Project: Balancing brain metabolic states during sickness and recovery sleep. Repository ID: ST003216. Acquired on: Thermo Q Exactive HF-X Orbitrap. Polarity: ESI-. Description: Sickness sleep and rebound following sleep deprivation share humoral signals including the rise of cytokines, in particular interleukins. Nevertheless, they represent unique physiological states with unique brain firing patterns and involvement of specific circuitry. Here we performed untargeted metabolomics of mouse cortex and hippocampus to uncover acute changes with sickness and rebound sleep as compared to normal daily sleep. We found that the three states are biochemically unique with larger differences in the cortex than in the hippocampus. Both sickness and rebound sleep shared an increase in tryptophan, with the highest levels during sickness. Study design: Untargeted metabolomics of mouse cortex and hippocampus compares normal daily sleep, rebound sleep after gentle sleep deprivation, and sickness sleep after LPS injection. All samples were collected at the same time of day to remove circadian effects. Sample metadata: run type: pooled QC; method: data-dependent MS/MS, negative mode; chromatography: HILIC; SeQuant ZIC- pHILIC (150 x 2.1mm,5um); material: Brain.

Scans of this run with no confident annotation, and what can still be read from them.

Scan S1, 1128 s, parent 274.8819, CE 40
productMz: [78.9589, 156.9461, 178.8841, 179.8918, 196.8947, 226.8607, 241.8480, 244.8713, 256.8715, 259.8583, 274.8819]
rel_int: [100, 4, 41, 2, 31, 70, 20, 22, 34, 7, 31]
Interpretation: Likely inorganic or metal-containing ion.

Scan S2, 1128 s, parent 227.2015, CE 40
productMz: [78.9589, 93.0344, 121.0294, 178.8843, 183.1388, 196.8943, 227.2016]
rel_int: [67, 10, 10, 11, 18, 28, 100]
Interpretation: Best ion formula, uncertain: C14H27O2-.

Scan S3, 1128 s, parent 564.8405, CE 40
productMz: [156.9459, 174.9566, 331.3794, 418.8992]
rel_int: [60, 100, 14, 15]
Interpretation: Likely inorganic or metal-containing ion.

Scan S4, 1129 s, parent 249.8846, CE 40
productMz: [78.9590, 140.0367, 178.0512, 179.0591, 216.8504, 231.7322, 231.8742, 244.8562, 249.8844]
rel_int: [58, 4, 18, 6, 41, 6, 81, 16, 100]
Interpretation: Likely inorganic or metal-containing ion.

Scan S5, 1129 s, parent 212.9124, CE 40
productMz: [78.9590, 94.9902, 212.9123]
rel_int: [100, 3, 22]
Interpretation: Likely inorganic or metal-containing ion.

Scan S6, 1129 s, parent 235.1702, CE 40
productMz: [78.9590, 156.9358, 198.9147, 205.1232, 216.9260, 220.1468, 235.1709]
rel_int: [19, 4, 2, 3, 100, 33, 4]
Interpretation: Ion C15H23O2-, likely [M-H]- of C15H24O2; structure open. Much of the strong signal is not assigned to this ion. The spectrum may be mixed.

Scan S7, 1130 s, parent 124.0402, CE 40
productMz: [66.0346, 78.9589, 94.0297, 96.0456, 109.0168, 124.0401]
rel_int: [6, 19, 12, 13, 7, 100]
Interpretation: Fragment formulas: 96.0456 C5H6NO-, 94.0297 C5H4NO-, 66.0346 C4H4N-. Ion formula C6H6NO2-; adduct and structure open.

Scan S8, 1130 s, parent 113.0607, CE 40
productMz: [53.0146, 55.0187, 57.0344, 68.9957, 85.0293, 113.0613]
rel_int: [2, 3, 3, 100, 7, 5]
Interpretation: Ion C6H9O2-, likely [M-H]- of C6H10O2; structure open. Much of the strong signal is not assigned to this ion. The spectrum may be mixed.

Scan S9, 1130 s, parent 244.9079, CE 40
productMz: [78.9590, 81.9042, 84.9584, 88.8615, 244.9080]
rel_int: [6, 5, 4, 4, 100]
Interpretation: Best ion formula, uncertain: C8Cl3N2O-.

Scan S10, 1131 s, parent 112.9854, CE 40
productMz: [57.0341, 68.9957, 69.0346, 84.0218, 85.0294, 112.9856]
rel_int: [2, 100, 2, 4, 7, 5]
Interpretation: Tentatively Trifluoroacetic acid, O=C(O)C(F)(F)F or a related isomer (C2HF3O2, [M-H]-).
Candidates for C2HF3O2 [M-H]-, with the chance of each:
- Trifluoroacetic acid, O=C(O)C(F)(F)F (0.49)
- not listed (0.51)

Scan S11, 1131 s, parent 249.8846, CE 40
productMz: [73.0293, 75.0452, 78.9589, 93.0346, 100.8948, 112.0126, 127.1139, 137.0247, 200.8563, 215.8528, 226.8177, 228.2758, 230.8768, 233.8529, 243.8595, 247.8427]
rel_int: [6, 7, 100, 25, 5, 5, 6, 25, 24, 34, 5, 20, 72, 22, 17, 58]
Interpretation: Likely inorganic or metal-containing ion. The spectrum may be mixed.

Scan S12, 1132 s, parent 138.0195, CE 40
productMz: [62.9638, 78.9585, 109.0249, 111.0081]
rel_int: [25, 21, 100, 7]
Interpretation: Ion C6H4NO3-, likely [M-H]- of C6H5NO3; structure open. Much of the strong signal is not assigned to this ion.

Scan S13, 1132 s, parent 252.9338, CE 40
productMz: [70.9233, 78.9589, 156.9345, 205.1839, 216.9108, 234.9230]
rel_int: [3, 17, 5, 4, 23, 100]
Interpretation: Likely inorganic or metal-containing ion.

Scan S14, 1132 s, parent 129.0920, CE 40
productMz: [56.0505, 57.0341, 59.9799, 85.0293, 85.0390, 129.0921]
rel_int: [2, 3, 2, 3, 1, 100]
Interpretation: Ion C7H13O2-, likely [M-H]- of C7H14O2; structure open.

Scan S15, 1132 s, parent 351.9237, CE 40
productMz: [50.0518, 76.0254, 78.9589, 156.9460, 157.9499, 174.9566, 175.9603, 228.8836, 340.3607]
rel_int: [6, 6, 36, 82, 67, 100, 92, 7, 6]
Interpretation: Likely inorganic or metal-containing ion.

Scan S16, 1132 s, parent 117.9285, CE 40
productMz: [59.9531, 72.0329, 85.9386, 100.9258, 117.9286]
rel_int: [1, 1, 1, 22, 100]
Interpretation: Likely inorganic or metal-containing ion.

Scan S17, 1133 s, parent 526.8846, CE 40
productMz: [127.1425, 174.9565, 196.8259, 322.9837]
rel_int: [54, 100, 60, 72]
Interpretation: Likely inorganic or metal-containing ion.

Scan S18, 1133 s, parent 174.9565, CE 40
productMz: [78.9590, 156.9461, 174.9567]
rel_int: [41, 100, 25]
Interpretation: [M-H]- of CH6O6P2, probably Medronic acid, O=P(O)(O)CP(=O)(O)O.
Candidates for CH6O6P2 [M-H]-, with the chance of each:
- Medronic acid, O=P(O)(O)CP(=O)(O)O (0.81)
- not listed (0.19)

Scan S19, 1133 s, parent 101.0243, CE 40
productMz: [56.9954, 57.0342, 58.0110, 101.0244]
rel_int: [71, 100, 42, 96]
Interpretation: Ion formula C4H5O3-; adduct and structure open. The spectrum may be mixed.
